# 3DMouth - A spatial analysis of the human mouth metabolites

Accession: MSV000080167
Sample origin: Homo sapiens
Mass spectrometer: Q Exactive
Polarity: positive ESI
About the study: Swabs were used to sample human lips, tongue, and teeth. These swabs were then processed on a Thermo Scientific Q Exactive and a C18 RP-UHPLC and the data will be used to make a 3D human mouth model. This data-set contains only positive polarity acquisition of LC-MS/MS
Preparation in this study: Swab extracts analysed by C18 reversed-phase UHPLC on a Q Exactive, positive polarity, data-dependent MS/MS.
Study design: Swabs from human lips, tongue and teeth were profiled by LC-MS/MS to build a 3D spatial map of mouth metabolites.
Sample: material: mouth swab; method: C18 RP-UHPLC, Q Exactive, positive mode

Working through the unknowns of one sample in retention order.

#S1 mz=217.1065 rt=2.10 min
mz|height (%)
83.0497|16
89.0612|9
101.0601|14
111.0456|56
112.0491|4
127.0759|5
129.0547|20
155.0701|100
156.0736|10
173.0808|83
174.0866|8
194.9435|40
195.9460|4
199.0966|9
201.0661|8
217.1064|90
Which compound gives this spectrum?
Tentatively Lactone G (AA-DEG), O=C1CCCCC(=O)OCCOCCO1 (C10H16O5, [M+H]+). Confidence 0.62.
Peak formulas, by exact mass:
- 83.0497: C5H7O+ (C5H10O4 lost)
- 89.0612: C4H9O2+ (C6H8O3 lost)
- 101.0601: C5H9O2+ (C5H8O3 lost)
- 111.0456: C6H7O2+ (C4H10O3 lost)
- 127.0759: C7H11O2+ (C3H6O3 lost)
- 129.0547: C6H9O3+ (C4H8O2 lost)
- 173.0808: C8H13O4+ (C2H4O lost)
- 199.0966: C10H15O4+ (H2O lost)
- 217.1064: precursor
Chance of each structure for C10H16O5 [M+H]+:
- Lactone G (AA-DEG), O=C1CCCCC(=O)OCCOCCO1: 62%
- not listed: 38%

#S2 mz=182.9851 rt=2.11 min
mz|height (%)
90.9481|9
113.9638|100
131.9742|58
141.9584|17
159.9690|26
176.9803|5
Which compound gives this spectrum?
Reads as inorganic or metal-containing ion. Confidence 0.80.

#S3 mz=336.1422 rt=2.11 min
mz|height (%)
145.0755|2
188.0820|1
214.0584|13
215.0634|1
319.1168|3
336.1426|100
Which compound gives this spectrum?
Ion C16H19N5NaO2+, likely [M+Na]+ of C16H19N5O2; structure open. Confidence 0.82.
Peak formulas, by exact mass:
- 145.0755: C9H9N2+ (C7H10N3NaO2 lost)
- 188.0820: C10H10N3O+ (C6H9N2NaO lost)
- 214.0584: C9H9N3NaO2+ (C7H10N2 lost)
- 319.1168: C16H16N4NaO2+ (NH3 lost)
- 336.1426: precursor

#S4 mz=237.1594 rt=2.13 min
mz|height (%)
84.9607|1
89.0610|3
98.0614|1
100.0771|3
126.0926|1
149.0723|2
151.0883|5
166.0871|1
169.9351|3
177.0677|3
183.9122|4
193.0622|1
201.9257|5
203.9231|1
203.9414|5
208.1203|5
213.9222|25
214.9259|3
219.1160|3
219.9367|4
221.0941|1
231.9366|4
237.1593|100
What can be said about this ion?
Ion formula probably C13H21N2O2+. This scan alone may not settle the call.

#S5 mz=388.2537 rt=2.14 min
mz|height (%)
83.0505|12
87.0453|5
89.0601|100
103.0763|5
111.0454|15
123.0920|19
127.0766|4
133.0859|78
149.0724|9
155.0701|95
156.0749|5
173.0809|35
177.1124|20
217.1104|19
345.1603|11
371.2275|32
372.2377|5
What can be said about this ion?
Tentatively Octaethylene glycol, OCCOCCOCCOCCOCCOCCOCCOCCO (C16H34O9, [M+NH4]+). Likely class: Organooxygen compounds. Confidence 0.53.
Peak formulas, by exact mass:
- 83.0505: C5H7O+
- 87.0453: C4H7O2+
- 89.0601: C4H9O2+
- 103.0763: C5H11O2+
- 111.0454: C6H7O2+
- 127.0766: C7H11O2+
- 173.0809: C8H13O4+
- 177.1124: C8H17O4+
- 371.2275: C16H35O9+ (NH3 lost)
Chance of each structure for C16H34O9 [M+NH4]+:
- Octaethylene glycol, OCCOCCOCCOCCOCCOCCOCCOCCO: 53%
- not listed: 47%

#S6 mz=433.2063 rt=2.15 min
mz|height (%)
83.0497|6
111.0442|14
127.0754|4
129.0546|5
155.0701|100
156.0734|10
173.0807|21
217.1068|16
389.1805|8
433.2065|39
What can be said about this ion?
Tentatively 1,4,7,14,17,20-hexaoxacyclohexacosane-8,13,21,26-tetrone, O=C1CCCCC(=O)OCCOCCOC(=O)CCCCC(=O)OCCOCCO1 (C20H32O10, [M+H]+). Likely class: Carboxylic acids and derivatives. Confidence 0.67.
Peak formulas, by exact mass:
- 83.0497: C5H7O+
- 111.0442: C6H7O2+
- 127.0754: C7H11O2+
- 129.0546: C6H9O3+
- 173.0807: C8H13O4+
- 217.1068: C10H17O5+
- 389.1805: C18H29O9+ (C2H4O lost)
- 433.2065: precursor
Chance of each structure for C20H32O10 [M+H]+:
- 1,4,7,14,17,20-hexaoxacyclohexacosane-8,13,21,26-tetrone, O=C1CCCCC(=O)OCCOCCOC(=O)CCCCC(=O)OCCOCCO1: 67%
- not listed: 33%

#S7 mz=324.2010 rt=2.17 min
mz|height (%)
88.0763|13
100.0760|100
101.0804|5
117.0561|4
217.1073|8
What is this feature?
The ion is C14H30NO7+. This scan alone may not settle the call. Confidence 0.95.
Peak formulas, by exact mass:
- 117.0561: C5H9O3+

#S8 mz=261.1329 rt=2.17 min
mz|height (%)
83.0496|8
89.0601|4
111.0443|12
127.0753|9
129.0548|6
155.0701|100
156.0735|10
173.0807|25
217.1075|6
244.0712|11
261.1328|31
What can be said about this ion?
Ion formula probably C12H21O6+. Confidence 0.60.
Peak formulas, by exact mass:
- 83.0496: C5H7O+ (C7H14O5 lost)
- 89.0601: C4H9O2+ (C8H12O4 lost)
- 111.0443: C6H7O2+ (C6H14O4 lost)
- 127.0753: C7H11O2+ (C5H10O4 lost)
- 129.0548: C6H9O3+ (C6H12O3 lost)
- 173.0807: C8H13O4+ (C4H8O2 lost)
- 217.1075: C10H17O5+ (C2H4O lost)
- 261.1328: precursor
Chance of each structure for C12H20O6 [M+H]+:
- 1,4,7,10-tetraoxacyclohexadecane-11,16-dione, O=C1CCCCC(=O)OCCOCCOCCO1: 48%
- not listed: 52%

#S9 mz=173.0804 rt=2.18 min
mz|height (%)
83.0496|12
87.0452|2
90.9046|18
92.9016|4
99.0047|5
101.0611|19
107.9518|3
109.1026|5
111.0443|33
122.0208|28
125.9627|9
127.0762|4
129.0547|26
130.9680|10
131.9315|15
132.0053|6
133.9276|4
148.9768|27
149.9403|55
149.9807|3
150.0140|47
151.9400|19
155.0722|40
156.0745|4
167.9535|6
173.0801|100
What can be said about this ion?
The ion is C8H13O4+.

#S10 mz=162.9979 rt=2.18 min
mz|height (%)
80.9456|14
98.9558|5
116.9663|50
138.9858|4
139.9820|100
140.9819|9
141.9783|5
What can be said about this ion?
Reads as inorganic or metal-containing ion. Confidence 0.80.

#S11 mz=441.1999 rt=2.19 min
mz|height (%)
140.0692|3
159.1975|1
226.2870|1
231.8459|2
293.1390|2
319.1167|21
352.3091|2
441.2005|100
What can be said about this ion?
[M+Na]+ of C23H26N6O2; a weak lead is Cc1ccc(NC(=O)NC(C)c2ccccn2)cc1NC(=O)NC(C)c1ccccn1 or something close to it. Likely class: Benzene and substituted derivatives. This ion alone may not settle the call. Confidence 0.51.

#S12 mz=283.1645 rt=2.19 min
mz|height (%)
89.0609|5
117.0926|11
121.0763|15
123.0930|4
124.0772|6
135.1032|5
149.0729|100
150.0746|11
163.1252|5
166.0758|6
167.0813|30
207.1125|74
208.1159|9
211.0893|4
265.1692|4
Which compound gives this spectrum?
Ion C14H23N2O4+, likely [M+H]+ of C14H22N2O4; structure open. Likely class: Benzene and substituted derivatives. Confidence 0.99.
Peak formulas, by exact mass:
- 117.0926: C6H13O2+ (C8H10N2O2 lost)
- 121.0763: C7H9N2+ (C7H14O4 lost)
- 123.0930: C7H11N2+ (C7H12O4 lost)
- 124.0772: C7H10NO+ (C7H13NO3 lost)
- 135.1032: C6H15O3+ (C8H8N2O lost)
- 167.0813: C8H11N2O2+ (C6H12O2 lost)
- 207.1125: C11H15N2O2+ (C3H8O2 lost)

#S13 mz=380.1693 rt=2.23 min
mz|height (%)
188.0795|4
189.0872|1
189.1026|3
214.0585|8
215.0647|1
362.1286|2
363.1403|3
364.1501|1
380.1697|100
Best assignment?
Ion C18H23N5NaO3+, likely [M+Na]+ of C18H23N5O3; structure open. This ion alone may not settle the call. Confidence 0.76.
Peak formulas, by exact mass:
- 189.1026: C11H13N2O+ (C7H10N3NaO2 lost)
- 214.0585: C9H9N3NaO2+ (C9H14N2O lost)
- 363.1403: C18H20N4NaO3+ (NH3 lost)
- 380.1697: precursor

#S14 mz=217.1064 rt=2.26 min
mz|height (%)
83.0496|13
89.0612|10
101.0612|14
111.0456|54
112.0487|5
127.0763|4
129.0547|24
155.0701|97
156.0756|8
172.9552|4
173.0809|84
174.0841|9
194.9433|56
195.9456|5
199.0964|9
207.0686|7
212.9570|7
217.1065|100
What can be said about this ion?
Tentatively Lactone G (AA-DEG), O=C1CCCCC(=O)OCCOCCO1 (C10H16O5, [M+H]+). This scan alone may not settle the call. Confidence 0.58.
Peak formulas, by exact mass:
- 83.0496: C5H7O+ (C5H10O4 lost)
- 89.0612: C4H9O2+ (C6H8O3 lost)
- 101.0612: C5H9O2+ (C5H8O3 lost)
- 111.0456: C6H7O2+ (C4H10O3 lost)
- 127.0763: C7H11O2+ (C3H6O3 lost)
- 129.0547: C6H9O3+ (C4H8O2 lost)
- 173.0809: C8H13O4+ (C2H4O lost)
- 199.0964: C10H15O4+ (H2O lost)
- 217.1065: precursor
Chance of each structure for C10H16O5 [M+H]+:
- Lactone G (AA-DEG), O=C1CCCCC(=O)OCCOCCO1: 58%
- not listed: 42%

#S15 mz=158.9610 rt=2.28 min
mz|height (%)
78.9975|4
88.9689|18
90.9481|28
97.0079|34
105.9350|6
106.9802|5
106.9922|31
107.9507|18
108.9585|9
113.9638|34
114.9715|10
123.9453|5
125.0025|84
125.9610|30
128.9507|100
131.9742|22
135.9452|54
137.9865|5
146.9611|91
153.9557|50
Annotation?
Reads as inorganic or metal-containing ion. Confidence 0.80.

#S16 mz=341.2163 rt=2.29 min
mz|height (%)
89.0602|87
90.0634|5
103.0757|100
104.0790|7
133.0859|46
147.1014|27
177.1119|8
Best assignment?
[M+H]+ of C15H32O8; a weak lead is COCCOCCOCCOCCOCCOCCOCCO or something close to it. Likely class: Organooxygen compounds. Confidence 0.52.
Peak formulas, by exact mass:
- 89.0602: C4H9O2+
- 103.0757: C5H11O2+
- 147.1014: C7H15O3+ (C8H18O5 lost)
- 177.1119: C8H17O4+ (C7H16O4 lost)
Chance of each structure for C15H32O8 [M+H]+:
- COCCOCCOCCOCCOCCOCCOCCO: 41%
- not listed: 59%

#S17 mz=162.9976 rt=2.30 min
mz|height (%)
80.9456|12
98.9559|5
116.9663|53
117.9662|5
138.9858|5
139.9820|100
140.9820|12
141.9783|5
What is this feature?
Reads as inorganic or metal-containing ion. Confidence 0.80.

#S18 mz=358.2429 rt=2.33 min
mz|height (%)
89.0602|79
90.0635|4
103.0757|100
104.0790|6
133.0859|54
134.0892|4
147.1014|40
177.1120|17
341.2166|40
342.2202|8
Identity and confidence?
Likely COCCOCCOCCOCCOCCOCCOCCO (C15H32O8, [M+NH4]+). Likely class: Organooxygen compounds. Confidence 0.76.
Peak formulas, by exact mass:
- 89.0602: C4H9O2+
- 103.0757: C5H11O2+
- 147.1014: C7H15O3+
- 177.1120: C8H17O4+ (C7H19NO4 lost)
- 341.2166: C15H33O8+ (NH3 lost)
Chance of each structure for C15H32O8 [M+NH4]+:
- COCCOCCOCCOCCOCCOCCOCCO: 76%
- not listed: 24%

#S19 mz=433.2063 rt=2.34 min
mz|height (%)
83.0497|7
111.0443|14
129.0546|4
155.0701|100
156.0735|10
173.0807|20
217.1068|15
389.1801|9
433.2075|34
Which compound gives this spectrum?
Tentatively 1,4,7,14,17,20-hexaoxacyclohexacosane-8,13,21,26-tetrone, O=C1CCCCC(=O)OCCOCCOC(=O)CCCCC(=O)OCCOCCO1 (C20H32O10, [M+H]+). Likely class: Carboxylic acids and derivatives. Confidence 0.67.
Peak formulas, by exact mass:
- 83.0497: C5H7O+
- 111.0443: C6H7O2+
- 129.0546: C6H9O3+
- 173.0807: C8H13O4+
- 217.1068: C10H17O5+
- 389.1801: C18H29O9+ (C2H4O lost)
- 433.2075: precursor
Chance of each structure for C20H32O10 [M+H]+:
- 1,4,7,14,17,20-hexaoxacyclohexacosane-8,13,21,26-tetrone, O=C1CCCCC(=O)OCCOCCOC(=O)CCCCC(=O)OCCOCCO1: 67%
- not listed: 33%
